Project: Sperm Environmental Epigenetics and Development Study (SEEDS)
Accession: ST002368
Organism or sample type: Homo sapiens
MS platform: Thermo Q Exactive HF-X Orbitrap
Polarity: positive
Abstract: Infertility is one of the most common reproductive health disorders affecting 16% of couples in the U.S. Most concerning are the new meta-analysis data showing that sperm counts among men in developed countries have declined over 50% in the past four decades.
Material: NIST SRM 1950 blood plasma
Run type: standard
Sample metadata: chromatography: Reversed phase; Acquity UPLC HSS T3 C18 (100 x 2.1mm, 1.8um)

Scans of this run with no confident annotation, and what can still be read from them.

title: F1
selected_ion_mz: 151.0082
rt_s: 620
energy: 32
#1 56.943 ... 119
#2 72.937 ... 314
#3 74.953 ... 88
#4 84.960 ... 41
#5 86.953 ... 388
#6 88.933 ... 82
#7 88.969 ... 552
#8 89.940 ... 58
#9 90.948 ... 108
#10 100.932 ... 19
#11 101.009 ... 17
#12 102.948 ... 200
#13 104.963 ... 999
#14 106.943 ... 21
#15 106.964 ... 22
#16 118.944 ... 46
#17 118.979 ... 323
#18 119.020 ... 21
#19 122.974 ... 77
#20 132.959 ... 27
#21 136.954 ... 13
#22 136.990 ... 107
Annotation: Likely inorganic or metal-containing ion.

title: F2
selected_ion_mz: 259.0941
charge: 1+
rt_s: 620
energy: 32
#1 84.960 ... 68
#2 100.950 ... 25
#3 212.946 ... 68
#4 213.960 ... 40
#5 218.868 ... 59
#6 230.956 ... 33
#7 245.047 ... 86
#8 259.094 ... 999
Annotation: The ion is C13H16NaO4+. Another ion of the same compound would help confirm this.

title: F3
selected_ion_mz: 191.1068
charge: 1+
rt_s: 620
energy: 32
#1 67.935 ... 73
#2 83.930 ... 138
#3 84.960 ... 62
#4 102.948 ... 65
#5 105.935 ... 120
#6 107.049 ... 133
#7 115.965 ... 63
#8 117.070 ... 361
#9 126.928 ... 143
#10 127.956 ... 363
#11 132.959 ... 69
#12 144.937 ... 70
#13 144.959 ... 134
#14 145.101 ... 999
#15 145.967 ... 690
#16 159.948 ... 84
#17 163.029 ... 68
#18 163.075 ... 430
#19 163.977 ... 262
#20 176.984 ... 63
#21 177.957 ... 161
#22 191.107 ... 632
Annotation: Best ion formula, uncertain: C12H15O2+. Possibly formed in the source.

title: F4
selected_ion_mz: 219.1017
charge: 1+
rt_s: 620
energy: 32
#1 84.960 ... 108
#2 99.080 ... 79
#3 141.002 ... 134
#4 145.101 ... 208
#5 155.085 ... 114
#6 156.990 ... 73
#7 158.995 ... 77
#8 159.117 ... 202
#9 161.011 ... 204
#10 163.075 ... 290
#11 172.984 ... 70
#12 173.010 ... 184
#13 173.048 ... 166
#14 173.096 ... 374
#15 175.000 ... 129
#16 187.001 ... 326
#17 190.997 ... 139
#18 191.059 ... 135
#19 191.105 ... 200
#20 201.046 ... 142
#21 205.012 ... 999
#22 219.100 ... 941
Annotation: Best ion formula, uncertain: C13H15O3+. The spectrum may be mixed.

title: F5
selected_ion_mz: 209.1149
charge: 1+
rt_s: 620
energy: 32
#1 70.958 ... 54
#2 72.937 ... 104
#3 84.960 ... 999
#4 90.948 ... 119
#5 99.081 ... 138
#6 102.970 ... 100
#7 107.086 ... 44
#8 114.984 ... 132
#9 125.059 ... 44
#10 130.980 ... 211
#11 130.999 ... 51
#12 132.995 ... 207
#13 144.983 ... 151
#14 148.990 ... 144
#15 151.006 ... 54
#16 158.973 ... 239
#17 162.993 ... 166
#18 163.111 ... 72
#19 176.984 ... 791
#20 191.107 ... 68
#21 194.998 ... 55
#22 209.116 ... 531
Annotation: The ion is C10H18NaO3+. Another ion of the same compound would help confirm this. Much of the strong signal is not assigned to this ion. The spectrum may be mixed.

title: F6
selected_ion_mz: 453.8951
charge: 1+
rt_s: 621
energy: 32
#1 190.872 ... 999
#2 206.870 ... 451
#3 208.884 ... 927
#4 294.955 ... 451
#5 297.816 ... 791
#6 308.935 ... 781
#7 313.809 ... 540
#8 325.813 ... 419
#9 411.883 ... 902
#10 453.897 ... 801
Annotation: Likely inorganic or metal-containing ion.

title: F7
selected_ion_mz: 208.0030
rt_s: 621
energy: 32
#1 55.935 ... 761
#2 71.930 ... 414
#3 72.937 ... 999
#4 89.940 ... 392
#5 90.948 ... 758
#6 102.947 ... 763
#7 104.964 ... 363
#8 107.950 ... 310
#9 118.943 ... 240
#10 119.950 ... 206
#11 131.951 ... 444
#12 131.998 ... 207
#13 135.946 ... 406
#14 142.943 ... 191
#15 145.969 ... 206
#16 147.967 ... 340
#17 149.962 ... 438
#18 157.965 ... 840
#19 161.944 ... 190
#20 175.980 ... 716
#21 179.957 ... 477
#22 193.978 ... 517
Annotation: Likely inorganic or metal-containing ion.

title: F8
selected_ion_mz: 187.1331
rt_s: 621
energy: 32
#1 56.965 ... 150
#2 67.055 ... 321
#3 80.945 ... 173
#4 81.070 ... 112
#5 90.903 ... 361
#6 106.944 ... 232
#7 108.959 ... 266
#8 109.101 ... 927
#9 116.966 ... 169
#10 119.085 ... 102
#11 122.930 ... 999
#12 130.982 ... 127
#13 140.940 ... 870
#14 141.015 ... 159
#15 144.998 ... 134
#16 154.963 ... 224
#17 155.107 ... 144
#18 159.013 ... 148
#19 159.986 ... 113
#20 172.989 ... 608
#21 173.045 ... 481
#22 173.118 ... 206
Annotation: Best ion formula, uncertain: C10H19O3+. Another ion of the same compound would help confirm this. Much of the strong signal is not assigned to this ion. The spectrum may be mixed.

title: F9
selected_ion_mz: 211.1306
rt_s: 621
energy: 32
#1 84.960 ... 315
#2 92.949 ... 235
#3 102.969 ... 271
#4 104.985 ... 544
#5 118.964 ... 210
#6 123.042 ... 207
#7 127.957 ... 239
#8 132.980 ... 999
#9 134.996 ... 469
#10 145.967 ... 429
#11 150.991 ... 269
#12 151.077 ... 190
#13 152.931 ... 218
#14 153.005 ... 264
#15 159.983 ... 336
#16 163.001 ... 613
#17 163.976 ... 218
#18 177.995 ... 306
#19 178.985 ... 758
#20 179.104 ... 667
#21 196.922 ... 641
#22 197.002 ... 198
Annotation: Losses from the precursor: CH4O to 179.104. The spectrum may be mixed.

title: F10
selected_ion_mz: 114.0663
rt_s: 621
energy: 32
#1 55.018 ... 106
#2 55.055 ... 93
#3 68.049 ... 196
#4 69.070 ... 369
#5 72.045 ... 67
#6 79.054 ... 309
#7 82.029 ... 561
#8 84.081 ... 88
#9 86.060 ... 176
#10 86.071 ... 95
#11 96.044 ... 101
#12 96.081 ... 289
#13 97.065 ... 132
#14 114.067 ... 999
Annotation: Best ion formula, uncertain: C4H8N3O+. The spectrum may be mixed.

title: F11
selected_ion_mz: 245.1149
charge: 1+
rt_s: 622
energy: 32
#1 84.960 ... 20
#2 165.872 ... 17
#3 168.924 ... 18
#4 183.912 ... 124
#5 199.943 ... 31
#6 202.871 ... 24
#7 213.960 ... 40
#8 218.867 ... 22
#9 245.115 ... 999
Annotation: Likely inorganic or metal-containing ion. A better scan would help confirm this.

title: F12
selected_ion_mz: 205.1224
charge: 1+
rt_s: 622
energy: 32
#1 84.960 ... 104
#2 107.049 ... 247 (C7H7O+ loss of C6H10O)
#3 117.070 ... 166 (C9H9+ loss of C4H8O2)
#4 119.086 ... 86 (C9H11+ loss of C4H6O2)
#5 127.956 ... 164
#6 131.086 ... 44 (C10H11+ loss of C3H6O2)
#7 141.935 ... 60
#8 144.959 ... 48
#9 145.967 ... 230
#10 149.024 ... 52
#11 159.117 ... 690 (C12H15+ loss of CH2O2)
#12 159.946 ... 148
#13 163.075 ... 999 (C10H11O2+ loss of C3H6)
#14 172.986 ... 164
#15 173.961 ... 38
#16 177.043 ... 53
#17 177.092 ... 111 (C11H13O2+ loss of C2H4)
#18 177.957 ... 171
#19 187.001 ... 52
#20 190.996 ... 492
#21 191.972 ... 241
#22 205.123 ... 230 (C13H17O2+ precursor)
Annotation: Tentatively 2-Hydroxyibuprofen, CC(C(=O)O)c1ccc(CC(C)(C)O)cc1 (C13H18O3, [M+H-H2O]+).
Possible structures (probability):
2-Hydroxyibuprofen, CC(C(=O)O)c1ccc(CC(C)(C)O)cc1 as [M+H-H2O]+, p=0.54
2-(4-but-2-enylphenyl)propanoic acid, CC=CCc1ccc(C(C)C(=O)O)cc1 as [M+H]+, p=0.04
1-Hydroxyibuprofen, CC(C(=O)O)c1ccc(C(O)C(C)C)cc1 as [M+H-H2O]+, p=0.03
something else, p=0.39

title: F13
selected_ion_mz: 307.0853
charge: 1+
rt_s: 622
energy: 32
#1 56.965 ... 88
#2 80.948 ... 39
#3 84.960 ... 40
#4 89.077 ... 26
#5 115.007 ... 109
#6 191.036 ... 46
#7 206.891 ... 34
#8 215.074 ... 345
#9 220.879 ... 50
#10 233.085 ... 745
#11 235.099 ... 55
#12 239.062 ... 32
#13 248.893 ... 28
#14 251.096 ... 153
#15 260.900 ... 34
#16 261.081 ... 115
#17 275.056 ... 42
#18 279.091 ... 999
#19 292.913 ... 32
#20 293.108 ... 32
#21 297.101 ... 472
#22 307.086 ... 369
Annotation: Probably not a sample metabolite as such: calcium adduct ion, CaC14H19O5+.

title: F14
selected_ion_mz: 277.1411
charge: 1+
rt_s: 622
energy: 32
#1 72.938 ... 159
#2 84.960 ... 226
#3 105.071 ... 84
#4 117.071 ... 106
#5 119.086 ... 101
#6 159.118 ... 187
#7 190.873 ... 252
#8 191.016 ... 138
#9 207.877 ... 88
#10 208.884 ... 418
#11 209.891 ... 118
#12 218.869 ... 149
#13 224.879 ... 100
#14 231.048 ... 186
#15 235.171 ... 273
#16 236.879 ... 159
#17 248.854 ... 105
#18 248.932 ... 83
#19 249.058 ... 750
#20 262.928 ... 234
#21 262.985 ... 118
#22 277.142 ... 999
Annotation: Likely inorganic or metal-containing ion. A better scan would help confirm this. The spectrum may be mixed.

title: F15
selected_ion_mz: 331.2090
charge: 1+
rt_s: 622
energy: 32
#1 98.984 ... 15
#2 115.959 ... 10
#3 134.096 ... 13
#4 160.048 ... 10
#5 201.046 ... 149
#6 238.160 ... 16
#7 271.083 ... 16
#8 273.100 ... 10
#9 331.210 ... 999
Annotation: Best ion formula, uncertain: C21H29O3+. What was isolated is the M+2 isotope of that ion.

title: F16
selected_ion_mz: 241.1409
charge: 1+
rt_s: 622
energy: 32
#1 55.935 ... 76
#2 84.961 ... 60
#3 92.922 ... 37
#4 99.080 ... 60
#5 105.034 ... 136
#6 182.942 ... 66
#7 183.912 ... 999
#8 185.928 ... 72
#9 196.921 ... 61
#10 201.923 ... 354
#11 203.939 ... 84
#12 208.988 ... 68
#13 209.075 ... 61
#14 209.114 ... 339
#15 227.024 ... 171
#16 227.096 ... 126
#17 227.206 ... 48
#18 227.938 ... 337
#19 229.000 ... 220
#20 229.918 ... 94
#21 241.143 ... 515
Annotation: Best ion formula, uncertain: C17H19O+. What was isolated is the M+2 isotope of that ion. The spectrum may be mixed.

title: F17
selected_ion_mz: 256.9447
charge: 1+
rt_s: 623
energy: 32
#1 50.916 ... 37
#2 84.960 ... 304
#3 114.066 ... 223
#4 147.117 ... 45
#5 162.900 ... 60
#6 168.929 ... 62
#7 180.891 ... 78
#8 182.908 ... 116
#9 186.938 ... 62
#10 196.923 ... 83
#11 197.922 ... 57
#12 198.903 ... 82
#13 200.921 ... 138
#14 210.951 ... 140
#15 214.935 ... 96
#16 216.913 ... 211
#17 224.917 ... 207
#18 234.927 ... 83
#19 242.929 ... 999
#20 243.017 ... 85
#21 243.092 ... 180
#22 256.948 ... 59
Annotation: Likely inorganic or metal-containing ion. The spectrum may be mixed.

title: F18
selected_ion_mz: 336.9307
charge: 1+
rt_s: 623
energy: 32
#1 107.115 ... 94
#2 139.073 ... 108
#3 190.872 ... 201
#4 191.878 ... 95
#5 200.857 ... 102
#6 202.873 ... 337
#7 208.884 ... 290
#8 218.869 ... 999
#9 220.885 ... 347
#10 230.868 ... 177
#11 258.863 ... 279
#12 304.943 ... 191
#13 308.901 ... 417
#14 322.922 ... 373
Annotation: Likely inorganic or metal-containing ion. The spectrum may be mixed.

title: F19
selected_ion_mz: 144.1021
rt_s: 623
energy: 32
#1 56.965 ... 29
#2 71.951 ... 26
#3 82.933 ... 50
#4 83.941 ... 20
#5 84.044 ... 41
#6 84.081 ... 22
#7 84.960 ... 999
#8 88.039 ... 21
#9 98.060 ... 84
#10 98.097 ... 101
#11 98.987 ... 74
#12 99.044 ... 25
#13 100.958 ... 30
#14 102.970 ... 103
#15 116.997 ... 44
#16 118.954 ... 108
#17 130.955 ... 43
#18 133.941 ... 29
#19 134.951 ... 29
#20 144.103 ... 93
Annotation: The ion is C7H14NO2+. Much of the strong signal is not assigned to this ion. The spectrum may be mixed.

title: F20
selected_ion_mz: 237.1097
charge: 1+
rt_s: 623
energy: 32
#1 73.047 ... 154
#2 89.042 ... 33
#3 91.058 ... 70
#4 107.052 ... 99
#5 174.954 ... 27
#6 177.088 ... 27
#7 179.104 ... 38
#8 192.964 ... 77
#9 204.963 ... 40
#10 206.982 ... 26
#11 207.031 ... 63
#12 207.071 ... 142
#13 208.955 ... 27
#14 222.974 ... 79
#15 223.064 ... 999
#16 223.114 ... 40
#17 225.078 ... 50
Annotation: Likely siloxane background ion. The spectrum may be mixed.

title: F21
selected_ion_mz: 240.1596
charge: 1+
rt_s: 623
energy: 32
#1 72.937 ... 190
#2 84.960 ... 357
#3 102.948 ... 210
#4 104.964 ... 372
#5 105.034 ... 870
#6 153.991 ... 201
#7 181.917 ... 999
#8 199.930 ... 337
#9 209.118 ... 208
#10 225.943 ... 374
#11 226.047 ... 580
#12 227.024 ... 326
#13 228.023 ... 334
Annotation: Best ion formula, uncertain: C13H22NO3+. A better scan would help confirm this. Much of the strong signal is not assigned to this ion. The spectrum may be mixed.

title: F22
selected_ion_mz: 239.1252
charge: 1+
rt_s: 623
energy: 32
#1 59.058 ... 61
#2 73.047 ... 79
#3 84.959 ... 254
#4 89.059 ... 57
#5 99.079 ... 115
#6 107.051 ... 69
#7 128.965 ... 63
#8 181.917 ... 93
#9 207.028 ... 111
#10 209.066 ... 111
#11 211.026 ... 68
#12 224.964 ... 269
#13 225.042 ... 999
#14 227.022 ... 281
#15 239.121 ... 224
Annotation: Likely siloxane background ion. The spectrum may be mixed.
